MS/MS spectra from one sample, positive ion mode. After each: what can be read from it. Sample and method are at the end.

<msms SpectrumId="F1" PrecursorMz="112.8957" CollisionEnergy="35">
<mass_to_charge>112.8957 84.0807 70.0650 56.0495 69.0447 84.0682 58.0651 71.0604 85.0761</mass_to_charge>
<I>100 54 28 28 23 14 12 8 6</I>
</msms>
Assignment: No confident match or formula. tR 391 s.

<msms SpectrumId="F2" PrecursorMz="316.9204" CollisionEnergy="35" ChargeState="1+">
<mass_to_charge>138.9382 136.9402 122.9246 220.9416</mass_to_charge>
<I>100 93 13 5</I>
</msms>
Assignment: Reads as inorganic or metal-containing ion. tR 391 s.

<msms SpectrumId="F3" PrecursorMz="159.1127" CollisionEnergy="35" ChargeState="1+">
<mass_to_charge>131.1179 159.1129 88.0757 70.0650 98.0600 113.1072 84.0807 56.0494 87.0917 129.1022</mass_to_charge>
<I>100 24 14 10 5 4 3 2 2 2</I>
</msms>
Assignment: [M+H]+ of C7H14N2O2, probably 4-(2-hydroxyethyl)piperazine-1-carbaldehyde, O=CN1CCN(CCO)CC1. Class: Diazinanes. tR 395 s.
Fragment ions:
70.0650: C4H8N+ loss of C3H7NO2
88.0757: C4H10NO+ loss of C3H5NO
98.0600: C5H8NO+ loss of C2H7NO
131.1179: C6H15N2O+ loss of CO
159.1129: C7H15N2O2+ precursor
Candidates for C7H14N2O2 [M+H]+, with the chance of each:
4-(2-hydroxyethyl)piperazine-1-carbaldehyde, O=CN1CCN(CCO)CC1 (0.74)
1-(2-hydroxyethyl)-3-methylpiperazin-2-one, CC1NCCN(CCO)C1=O (0.03)
other (0.23)

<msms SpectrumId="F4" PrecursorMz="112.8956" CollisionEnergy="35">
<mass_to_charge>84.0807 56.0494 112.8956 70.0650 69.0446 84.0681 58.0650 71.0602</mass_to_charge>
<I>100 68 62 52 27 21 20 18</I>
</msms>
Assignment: Unassigned. The spectrum may be mixed. tR 396 s.

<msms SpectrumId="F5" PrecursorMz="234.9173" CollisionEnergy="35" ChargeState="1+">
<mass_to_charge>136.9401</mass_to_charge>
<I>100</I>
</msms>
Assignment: Reads as inorganic or metal-containing ion. tR 396 s.

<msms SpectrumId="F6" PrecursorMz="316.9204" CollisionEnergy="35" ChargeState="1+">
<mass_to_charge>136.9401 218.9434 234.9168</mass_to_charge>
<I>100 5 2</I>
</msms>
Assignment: Reads as salt cluster ion (C4H9O8PNaK2+). tR 397 s.

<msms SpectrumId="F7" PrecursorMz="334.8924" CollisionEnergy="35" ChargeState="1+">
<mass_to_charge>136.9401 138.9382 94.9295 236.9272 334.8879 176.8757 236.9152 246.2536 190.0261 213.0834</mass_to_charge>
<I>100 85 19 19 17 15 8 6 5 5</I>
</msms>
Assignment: Reads as inorganic or metal-containing ion. tR 397 s.

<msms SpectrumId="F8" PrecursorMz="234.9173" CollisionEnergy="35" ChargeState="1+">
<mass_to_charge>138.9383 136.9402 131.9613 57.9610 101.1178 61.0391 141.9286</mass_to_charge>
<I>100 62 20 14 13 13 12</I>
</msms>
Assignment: Reads as inorganic or metal-containing ion. tR 397 s.

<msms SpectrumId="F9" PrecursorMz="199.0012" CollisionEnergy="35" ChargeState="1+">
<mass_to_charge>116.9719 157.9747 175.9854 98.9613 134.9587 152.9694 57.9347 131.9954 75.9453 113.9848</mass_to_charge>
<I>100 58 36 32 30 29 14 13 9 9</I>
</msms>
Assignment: Reads as inorganic or metal-containing ion. tR 397 s.

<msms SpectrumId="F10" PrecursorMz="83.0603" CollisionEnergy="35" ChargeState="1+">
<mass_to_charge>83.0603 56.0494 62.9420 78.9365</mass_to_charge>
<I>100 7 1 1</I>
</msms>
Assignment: Ion C4H7N2+, likely [M+H]+ of C4H6N2; structure open. tR 398 s.
Fragment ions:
56.0494: C3H6N+ loss of HCN
83.0603: C4H7N2+ precursor
Candidates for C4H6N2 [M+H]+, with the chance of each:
Fomepizole, Cc1cn[nH]c1 (0.41)
1-Methylimidazole, Cn1ccnc1 (0.10)
4-methylimidazole, Cc1cnc[nH]1 (0.04)
other (0.45)

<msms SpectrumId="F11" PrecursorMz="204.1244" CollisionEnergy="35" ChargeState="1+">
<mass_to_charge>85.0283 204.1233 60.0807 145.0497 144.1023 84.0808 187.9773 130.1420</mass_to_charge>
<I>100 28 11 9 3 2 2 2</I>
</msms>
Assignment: Small ions: 145.0497 C6H9O4+, 85.0283 C4H5O2+, 60.0807 C3H10N+. Often a marker: 85.0283 (the acylcarnitine marker); isomers are possible. tR 398 s.

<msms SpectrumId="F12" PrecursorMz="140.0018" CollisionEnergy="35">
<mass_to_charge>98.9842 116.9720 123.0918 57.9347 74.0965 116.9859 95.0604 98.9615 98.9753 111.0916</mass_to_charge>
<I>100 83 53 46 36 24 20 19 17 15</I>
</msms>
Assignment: Reads as inorganic or metal-containing ion. This scan alone may not settle the call. The spectrum may be mixed. tR 398 s.

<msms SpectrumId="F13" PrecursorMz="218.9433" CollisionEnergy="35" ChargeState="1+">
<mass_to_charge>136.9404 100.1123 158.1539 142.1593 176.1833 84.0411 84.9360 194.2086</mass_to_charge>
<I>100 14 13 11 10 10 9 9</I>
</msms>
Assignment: Reads as salt cluster ion (C2H6O6PNaK+). This scan alone may not settle the call. tR 399 s.

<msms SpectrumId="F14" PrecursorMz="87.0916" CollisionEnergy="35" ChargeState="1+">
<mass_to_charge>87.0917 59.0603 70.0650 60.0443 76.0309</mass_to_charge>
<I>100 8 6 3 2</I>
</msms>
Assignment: Ion C4H11N2+, likely [M+H]+ of C4H10N2; structure open. tR 399 s.
Fragment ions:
59.0603: C2H7N2+ loss of C2H4
70.0650: C4H8N+ loss of NH3
87.0917: C4H11N2+ precursor
Candidates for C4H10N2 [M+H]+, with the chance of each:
Piperazine, C1CNCCN1 (0.23)
2-methylazetidin-2-amine, CC1(N)CCN1 (0.05)
pyrrolidin-3-amine, NC1CCNC1 (0.04)
other (0.68)

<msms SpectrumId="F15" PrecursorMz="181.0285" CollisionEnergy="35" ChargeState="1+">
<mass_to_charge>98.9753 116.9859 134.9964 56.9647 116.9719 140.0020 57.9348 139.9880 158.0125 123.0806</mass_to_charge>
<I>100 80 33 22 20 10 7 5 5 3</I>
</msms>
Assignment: Reads as inorganic or metal-containing ion. tR 399 s.

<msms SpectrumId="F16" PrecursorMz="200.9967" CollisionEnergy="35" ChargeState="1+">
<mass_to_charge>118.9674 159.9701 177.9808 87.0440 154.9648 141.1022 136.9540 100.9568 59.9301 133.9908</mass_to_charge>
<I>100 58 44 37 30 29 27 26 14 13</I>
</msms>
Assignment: Reads as inorganic or metal-containing ion. tR 399 s.

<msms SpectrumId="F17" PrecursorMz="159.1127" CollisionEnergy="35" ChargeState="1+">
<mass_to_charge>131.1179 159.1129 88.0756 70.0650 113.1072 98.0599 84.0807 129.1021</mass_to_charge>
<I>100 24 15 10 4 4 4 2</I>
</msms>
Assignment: [M+H]+ of C7H14N2O2, probably 4-(2-hydroxyethyl)piperazine-1-carbaldehyde, O=CN1CCN(CCO)CC1. Class: Diazinanes. tR 400 s.
Fragment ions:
70.0650: C4H8N+ loss of C3H7NO2
88.0756: C4H10NO+ loss of C3H5NO
98.0599: C5H8NO+ loss of C2H7NO
113.1072: C6H13N2+ loss of CH2O2
131.1179: C6H15N2O+ loss of CO
159.1129: C7H15N2O2+ precursor
Candidates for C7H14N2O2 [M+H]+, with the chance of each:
4-(2-hydroxyethyl)piperazine-1-carbaldehyde, O=CN1CCN(CCO)CC1 (0.74)
1-(2-hydroxyethyl)-3-methylpiperazin-2-one, CC1NCCN(CCO)C1=O (0.03)
other (0.23)

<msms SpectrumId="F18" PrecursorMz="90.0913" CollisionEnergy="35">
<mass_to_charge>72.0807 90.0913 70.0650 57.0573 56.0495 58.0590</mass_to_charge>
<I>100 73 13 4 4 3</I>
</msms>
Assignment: [M+H]+ of C4H11NO; a weak lead is Dimethylethanolamine, CN(C)CCO or something close to it. Class: Organonitrogen compounds. tR 400 s.
Fragment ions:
72.0807: C4H10N+ loss of H2O
90.0913: C4H12NO+ precursor
Candidates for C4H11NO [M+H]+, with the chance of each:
Dimethylethanolamine, CN(C)CCO (0.45)
other (0.55)

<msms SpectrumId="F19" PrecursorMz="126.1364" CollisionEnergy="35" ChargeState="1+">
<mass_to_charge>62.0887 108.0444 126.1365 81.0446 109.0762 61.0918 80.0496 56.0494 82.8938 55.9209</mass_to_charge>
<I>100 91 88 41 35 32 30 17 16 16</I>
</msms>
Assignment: Not annotated. tR 400 s.

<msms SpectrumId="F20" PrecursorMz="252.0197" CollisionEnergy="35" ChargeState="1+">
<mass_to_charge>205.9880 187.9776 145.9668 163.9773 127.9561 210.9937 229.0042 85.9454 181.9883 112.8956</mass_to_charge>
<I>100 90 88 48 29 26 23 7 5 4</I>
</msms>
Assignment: Reads as inorganic or metal-containing ion. tR 401 s.

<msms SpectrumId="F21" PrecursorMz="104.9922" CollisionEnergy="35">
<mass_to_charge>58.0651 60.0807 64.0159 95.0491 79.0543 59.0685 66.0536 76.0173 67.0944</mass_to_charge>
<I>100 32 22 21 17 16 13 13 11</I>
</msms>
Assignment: No annotation. tR 402 s.

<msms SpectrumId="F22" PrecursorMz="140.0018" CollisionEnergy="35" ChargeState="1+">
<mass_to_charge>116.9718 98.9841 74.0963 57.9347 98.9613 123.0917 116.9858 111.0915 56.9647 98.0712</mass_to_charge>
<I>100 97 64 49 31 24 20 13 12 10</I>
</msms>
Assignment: Reads as inorganic or metal-containing ion. tR 403 s.

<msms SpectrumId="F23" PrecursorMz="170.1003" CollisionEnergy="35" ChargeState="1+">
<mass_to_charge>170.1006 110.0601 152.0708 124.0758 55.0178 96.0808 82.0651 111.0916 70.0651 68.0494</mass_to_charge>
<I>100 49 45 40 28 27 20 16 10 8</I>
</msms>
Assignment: Small ions: 96.0808 C6H10N+, 82.0651 C5H8N+, 70.0651 C4H8N+, 68.0494 C4H6N+. Often a marker: 70.0651 (proline immonium); isomers are possible. tR 403 s.

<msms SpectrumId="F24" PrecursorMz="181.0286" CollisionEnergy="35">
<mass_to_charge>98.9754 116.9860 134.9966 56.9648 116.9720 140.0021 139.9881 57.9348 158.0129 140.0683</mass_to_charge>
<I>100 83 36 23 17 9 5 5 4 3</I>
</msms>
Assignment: Reads as inorganic or metal-containing ion. tR 404 s.

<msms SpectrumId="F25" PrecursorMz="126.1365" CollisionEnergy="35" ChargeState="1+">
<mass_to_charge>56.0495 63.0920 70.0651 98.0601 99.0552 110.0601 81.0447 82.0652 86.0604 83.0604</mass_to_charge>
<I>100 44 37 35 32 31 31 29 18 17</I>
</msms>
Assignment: Not annotated. tR 405 s.

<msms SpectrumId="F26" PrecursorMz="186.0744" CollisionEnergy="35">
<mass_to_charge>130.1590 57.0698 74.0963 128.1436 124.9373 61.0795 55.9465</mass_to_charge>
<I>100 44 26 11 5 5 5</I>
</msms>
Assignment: Small ions: 74.0963 C4H12N+, 57.0698 C4H9+. The spectrum may be mixed. tR 405 s.

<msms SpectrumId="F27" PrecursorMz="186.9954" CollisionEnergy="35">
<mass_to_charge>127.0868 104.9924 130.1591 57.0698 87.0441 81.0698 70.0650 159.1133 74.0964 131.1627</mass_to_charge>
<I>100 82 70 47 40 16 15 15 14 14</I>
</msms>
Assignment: No confident match or formula. tR 406 s.

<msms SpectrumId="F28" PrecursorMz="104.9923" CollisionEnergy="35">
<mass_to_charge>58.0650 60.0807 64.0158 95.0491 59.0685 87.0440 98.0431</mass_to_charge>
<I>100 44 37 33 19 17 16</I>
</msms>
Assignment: Not annotated. tR 407 s.

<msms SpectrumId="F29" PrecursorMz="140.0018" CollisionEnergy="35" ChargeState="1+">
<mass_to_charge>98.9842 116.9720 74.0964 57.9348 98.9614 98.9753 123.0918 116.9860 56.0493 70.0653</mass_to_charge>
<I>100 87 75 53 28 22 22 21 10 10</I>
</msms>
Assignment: Reads as inorganic or metal-containing ion. tR 407 s.

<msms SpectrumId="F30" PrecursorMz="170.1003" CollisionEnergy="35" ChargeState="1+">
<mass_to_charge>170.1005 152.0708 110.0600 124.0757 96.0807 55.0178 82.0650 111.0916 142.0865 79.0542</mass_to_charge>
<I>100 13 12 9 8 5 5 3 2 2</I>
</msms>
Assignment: Small ions: 96.0807 C6H10N+, 82.0650 C5H8N+, 79.0542 C6H7+. tR 408 s.

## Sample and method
Sample origin: Homo sapiens
Acquired on: Thermo Orbitrap Fusion Lumos Tribrid
Study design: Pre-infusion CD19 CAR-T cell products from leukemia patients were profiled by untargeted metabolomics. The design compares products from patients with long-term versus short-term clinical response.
Sample metadata: method: HILIC positive mode; clinical group: leukemia; material: pre-infusion CD19 CAR-T cells; sample source: CAR-T cells; outcome: Short term responders
Title: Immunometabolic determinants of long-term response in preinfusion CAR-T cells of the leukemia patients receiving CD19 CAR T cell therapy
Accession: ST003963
